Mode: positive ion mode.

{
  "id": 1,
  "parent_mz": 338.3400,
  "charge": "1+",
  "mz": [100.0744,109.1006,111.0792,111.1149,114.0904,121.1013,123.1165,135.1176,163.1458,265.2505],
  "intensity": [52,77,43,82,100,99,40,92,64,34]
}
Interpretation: Composition C22H44NO+; not identified further. A better scan would help confirm this. Observed at 12.9 min. Energy setting: 24.6.

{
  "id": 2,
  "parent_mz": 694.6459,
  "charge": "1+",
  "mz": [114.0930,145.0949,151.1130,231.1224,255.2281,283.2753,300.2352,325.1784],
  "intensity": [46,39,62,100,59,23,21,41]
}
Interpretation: Tentative composition C47H84NO2+. A better scan would help confirm this. Much of the strong signal is not assigned to this ion. Observed at 13.0 min. Energy setting: 53.

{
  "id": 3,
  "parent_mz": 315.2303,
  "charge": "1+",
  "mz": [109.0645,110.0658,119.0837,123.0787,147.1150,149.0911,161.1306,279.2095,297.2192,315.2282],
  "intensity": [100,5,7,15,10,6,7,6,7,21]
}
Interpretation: Composition C21H31O2+; not identified further. A better scan would help confirm this. Observed at 12.8 min. Energy setting: 23.
Fragment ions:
- 109.0645 C7H9O+
- 123.0787 C8H11O+
- 147.1150 C11H15+
- 161.1306 C12H17+
- 279.2095 C21H27+ (loss of 2 H2O)
- 297.2192 C21H29O+ (loss of H2O)
- 315.2282 C21H31O2+ (precursor)

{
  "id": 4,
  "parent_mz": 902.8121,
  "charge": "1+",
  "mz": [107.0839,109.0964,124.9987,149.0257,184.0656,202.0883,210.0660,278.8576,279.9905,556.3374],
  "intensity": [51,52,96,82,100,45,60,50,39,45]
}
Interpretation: Composition C57H108NO6+; not identified further. Much of the strong signal is not assigned to this ion. Observed at 13.0 min. Energy setting: 70.

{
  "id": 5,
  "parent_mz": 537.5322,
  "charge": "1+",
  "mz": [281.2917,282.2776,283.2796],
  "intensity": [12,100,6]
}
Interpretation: Composition C34H69N2O2+; not identified further. A better scan would help confirm this. Observed at 13.0 min. Energy setting: 41.
Fragment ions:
- 282.2776 C18H36NO+

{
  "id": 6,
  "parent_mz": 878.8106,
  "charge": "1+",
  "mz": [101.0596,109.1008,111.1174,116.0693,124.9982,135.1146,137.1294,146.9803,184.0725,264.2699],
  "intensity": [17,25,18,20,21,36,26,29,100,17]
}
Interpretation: Low-mass fragments fit 116.0693 C5H10NO2+, 109.1008 C8H13+, 101.0596 C5H9O2+. No formula scored well. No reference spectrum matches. Observed at 12.9 min. Energy setting: 68.

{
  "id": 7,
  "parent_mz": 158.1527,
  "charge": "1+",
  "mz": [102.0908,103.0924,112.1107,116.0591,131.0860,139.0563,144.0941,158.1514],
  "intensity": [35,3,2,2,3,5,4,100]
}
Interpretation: Neutral losses: C4H8 to 102.0908. Ranked ion formulas (unconfirmed): C9H20NO+ (44% of fragment height). The first would be C9H19NO as [M+H]+. If C9H20NO+: main product ions: 112.1107 C7H14N+, 102.0908 C5H12NO+. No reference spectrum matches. Observed at 12.9 min. Energy setting: 10.

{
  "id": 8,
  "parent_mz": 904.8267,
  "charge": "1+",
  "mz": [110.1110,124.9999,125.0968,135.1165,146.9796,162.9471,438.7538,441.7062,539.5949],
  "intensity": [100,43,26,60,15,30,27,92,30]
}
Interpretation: Tentative composition C57H110NO6+. Much of the strong signal is not assigned to this ion. Observed at 13.0 min. Energy setting: 70.

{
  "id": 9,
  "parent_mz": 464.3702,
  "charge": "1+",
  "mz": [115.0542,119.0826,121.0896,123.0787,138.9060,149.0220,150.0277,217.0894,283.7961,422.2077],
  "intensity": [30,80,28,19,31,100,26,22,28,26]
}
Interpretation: Tentative composition C28H50NO4+. A better scan would help confirm this. Much of the strong signal is not assigned to this ion. Observed at 12.9 min. Energy setting: 35.

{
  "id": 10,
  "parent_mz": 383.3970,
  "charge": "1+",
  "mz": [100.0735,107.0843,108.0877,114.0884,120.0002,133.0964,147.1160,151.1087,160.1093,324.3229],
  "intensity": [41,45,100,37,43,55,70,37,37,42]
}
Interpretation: Neutral losses: C3H9N to 324.3229. Low-mass fragments fit 147.1160 C11H15+, 133.0964 C5H13N2O2+, 107.0843 C8H11+. No formula scored well. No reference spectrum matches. Observed at 12.9 min. Energy setting: 28.

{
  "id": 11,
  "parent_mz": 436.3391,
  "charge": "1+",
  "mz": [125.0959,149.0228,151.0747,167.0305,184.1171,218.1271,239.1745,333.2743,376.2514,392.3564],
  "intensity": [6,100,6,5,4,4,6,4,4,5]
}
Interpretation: Tentative composition C26H46NO4+. A better scan would help confirm this. Observed at 12.7 min. Energy setting: 32.
Fragment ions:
- 125.0959 C8H13O+
- 149.0228 C8H5O3+
- 151.0747 C9H11O2+

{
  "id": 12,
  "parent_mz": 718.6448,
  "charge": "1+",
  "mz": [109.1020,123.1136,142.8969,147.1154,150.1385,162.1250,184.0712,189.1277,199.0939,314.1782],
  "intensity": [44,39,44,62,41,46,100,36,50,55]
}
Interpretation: Low-mass fragments fit 147.1154 C11H15+. No formula scored well. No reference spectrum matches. Observed at 12.9 min. Energy setting: 55.

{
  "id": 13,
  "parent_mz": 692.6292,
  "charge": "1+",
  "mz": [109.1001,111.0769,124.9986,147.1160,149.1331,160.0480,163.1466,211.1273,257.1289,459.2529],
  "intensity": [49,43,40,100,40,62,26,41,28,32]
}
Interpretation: Tentative composition C47H82NO2+. Much of the strong signal is not assigned to this ion. Observed at 12.8 min. Energy setting: 53.

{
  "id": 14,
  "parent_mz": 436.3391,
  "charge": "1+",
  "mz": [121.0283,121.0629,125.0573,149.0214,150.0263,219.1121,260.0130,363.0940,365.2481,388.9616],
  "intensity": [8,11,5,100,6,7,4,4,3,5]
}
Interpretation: Tentative composition C26H46NO4+. A better scan would help confirm this. Observed at 12.9 min. Energy setting: 32.
Fragment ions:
- 121.0283 C7H5O2+
- 149.0214 C8H5O3+

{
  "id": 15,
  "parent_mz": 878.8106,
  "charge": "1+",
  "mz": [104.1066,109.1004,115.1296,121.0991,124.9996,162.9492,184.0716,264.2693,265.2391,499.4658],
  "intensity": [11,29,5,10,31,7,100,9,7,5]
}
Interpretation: Low-mass fragments fit 109.1004 C8H13+, 104.1066 C5H14NO+. No formula scored well. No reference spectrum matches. Observed at 12.8 min. Energy setting: 68.

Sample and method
Sample origin: Homo sapiens
Instrument: Agilent 6550 QTOF
Sample: method: RPLC positive mode; material: follicular fluid; clinical group: unexplained infertility; fertility status: UI; sample source: Follicular fluid
Data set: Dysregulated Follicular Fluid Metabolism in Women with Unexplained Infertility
